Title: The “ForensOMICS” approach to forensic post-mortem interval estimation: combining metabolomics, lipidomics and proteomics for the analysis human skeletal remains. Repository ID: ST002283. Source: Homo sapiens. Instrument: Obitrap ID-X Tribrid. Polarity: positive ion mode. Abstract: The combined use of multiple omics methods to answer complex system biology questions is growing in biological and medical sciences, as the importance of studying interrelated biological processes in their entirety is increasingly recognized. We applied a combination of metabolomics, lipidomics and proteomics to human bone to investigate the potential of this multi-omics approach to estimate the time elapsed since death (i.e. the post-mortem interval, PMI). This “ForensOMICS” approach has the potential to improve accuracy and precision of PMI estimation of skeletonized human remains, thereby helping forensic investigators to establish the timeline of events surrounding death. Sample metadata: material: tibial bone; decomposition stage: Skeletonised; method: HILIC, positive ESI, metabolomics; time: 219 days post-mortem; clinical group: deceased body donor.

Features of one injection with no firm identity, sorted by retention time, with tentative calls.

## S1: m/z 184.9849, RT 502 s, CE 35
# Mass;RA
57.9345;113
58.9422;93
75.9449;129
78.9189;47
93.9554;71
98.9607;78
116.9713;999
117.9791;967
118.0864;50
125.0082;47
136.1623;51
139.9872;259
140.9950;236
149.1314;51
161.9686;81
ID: Reads as inorganic or metal-containing ion. Estimated probability 0.80.

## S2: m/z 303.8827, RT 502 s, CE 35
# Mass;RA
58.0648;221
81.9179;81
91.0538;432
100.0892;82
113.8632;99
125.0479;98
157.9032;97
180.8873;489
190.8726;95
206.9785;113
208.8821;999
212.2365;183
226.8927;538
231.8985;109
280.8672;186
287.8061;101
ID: Reads as inorganic or metal-containing ion. Estimated probability 0.80. The spectrum may be mixed.

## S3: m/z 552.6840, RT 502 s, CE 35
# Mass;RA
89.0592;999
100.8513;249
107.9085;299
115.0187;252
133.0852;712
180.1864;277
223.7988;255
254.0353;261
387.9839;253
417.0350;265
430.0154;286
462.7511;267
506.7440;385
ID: No confident formula. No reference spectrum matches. The spectrum may be mixed.

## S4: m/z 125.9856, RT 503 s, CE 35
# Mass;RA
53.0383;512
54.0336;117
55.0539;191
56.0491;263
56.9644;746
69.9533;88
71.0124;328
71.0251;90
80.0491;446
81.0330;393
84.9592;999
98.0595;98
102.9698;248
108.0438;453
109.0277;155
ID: No confident formula. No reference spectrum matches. The spectrum may be mixed.

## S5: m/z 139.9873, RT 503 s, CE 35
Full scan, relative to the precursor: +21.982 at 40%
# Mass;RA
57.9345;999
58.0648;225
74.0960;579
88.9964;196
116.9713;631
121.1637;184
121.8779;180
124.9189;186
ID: Reads as inorganic or metal-containing ion. A better scan would help confirm this. Estimated probability 0.78.

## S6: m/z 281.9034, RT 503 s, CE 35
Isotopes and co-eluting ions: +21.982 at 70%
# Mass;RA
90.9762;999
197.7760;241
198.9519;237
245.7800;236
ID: Reads as inorganic or metal-containing ion. Estimated probability 0.65.

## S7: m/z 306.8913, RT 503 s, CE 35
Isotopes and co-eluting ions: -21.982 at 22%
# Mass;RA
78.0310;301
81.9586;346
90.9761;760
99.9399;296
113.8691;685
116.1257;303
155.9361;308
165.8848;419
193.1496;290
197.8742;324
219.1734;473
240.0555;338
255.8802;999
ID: Reads as inorganic or metal-containing ion. Estimated probability 0.80.

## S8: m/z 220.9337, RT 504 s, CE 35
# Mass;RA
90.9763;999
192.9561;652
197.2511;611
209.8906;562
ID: Reads as inorganic or metal-containing ion. Estimated probability 0.65.

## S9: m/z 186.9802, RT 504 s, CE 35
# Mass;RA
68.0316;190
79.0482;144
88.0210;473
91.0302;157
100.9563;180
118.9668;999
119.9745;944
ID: Reads as inorganic or metal-containing ion. Estimated probability 0.80.

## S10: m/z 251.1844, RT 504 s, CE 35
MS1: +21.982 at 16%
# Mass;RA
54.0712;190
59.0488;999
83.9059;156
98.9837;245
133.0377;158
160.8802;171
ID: Tentative composition C12H27O5+. Estimated probability 0.52.
Candidates for C12H26O5 [M+H]+, with the chance of each: Tetrapropylene glycol, CC(O)COC(C)COC(C)COC(C)CO 20%; something else 80%
Peaks: 59.0488 C3H7O+

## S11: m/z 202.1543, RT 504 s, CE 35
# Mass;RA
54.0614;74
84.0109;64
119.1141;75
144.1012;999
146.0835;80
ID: Likely formula C9H19N3O2 ([M+H]+, ion C9H20N3O2+). Estimated probability 0.80. The spectrum may be mixed.
Peaks: 144.1012 C7H14NO2+

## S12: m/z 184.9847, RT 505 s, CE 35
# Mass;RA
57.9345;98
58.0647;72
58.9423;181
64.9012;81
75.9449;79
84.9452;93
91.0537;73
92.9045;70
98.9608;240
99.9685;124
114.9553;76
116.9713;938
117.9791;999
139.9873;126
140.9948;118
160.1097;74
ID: Reads as inorganic or metal-containing ion. Estimated probability 0.80.

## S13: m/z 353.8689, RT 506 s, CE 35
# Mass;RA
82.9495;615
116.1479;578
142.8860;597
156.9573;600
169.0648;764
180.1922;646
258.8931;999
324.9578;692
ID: Reads as inorganic or metal-containing ion. Estimated probability 0.65.

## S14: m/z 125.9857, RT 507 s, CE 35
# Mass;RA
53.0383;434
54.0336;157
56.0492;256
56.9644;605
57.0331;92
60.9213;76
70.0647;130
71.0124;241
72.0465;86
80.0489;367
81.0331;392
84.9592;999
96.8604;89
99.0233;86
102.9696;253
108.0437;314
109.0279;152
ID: No confident formula. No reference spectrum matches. The spectrum may be mixed.

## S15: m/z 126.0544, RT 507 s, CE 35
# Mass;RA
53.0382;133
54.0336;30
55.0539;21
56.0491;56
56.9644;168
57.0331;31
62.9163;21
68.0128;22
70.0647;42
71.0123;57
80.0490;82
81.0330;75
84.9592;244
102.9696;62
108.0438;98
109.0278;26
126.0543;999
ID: Likely formula C6H7NO2 ([M+H]+, ion C6H8NO2+). Estimated probability 0.80.
Candidates for C6H7NO2 [M+H]+, with the chance of each: 7-methyl-4H-1,4-oxazepin-5-one, CC1=CC(=O)NC=CO1 9%; 2-methyl-4H-1,4-oxazepin-5-one, CC1=CNC(=O)C=CO1 6%; Cc1occc(=O)c1N (in silico) 4%; 2-methyl-1,4-oxazepin-6-ol, CC1=CN=CC(O)=CO1 3%; Cc1c(N)occc1=O (in silico) 3%; something else 75%
Peaks: 53.0382 C4H5+; 54.0336 C3H4N+; 55.0539 C4H7+; 56.0491 C3H6N+; 57.0331 C3H5O+; 68.0128 C3H2NO+; 70.0647 C4H8N+; 71.0123 C3H3O2+; 80.0490 C5H6N+; 81.0330 C5H5O+; 108.0438 C6H6NO+; 109.0278 C6H5O2+; 126.0543 C6H8NO2+ (precursor)

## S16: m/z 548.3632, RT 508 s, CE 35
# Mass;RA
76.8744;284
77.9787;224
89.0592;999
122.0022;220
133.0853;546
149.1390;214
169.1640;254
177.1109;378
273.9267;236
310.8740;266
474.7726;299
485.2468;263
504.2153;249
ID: No confident formula. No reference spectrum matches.

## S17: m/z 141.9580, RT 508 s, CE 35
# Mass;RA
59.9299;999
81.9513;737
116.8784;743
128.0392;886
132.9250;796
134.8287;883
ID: Reads as inorganic or metal-containing ion. Estimated probability 0.65.

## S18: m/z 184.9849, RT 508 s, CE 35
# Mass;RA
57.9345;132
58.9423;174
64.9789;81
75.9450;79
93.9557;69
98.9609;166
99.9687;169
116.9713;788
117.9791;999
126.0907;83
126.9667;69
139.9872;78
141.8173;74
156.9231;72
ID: Reads as inorganic or metal-containing ion. Estimated probability 0.80.

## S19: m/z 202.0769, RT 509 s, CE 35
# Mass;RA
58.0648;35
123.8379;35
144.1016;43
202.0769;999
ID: Tentative composition C2H12N5O6+. Possibly formed in the source.

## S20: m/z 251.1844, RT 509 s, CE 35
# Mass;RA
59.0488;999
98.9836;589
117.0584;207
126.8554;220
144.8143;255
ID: Tentative composition C12H27O5+. Much of the strong signal is not assigned to this ion.

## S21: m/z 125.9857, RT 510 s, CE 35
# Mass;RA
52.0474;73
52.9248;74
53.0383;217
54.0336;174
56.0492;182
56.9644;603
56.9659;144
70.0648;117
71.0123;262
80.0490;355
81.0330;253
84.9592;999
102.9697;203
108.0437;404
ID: No confident formula. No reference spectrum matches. The spectrum may be mixed.

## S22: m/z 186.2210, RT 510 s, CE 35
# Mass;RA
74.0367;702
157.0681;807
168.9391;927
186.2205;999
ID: Tentative composition C12H28N+. Much of the strong signal is not assigned to this ion.

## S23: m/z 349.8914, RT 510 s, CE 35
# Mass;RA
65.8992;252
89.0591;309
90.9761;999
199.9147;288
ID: Reads as inorganic or metal-containing ion. Estimated probability 0.65.

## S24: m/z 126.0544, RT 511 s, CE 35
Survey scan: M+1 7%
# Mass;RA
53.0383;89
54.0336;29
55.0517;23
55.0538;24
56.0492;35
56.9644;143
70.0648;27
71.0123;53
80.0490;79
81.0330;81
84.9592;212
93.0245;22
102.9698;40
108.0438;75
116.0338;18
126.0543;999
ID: Likely formula C6H7NO2 ([M+H]+, ion C6H8NO2+). Estimated probability 0.79.
Candidates for C6H7NO2 [M+H]+, with the chance of each: 7-methyl-4H-1,4-oxazepin-5-one, CC1=CC(=O)NC=CO1 9%; 2-methyl-4H-1,4-oxazepin-5-one, CC1=CNC(=O)C=CO1 6%; Cc1occc(=O)c1N (in silico) 4%; 2-methyl-1,4-oxazepin-6-ol, CC1=CN=CC(O)=CO1 3%; Cc1c(N)occc1=O (in silico) 3%; something else 75%
Peaks: 53.0383 C4H5+; 54.0336 C3H4N+; 55.0538 C4H7+; 56.0492 C3H6N+; 70.0648 C4H8N+; 71.0123 C3H3O2+; 80.0490 C5H6N+; 81.0330 C5H5O+; 108.0438 C6H6NO+; 126.0543 C6H8NO2+ (precursor)

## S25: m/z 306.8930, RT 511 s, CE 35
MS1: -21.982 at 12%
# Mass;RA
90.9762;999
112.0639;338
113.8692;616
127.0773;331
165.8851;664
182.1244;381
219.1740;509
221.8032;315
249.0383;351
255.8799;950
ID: Reads as inorganic or metal-containing ion. Estimated probability 0.80.
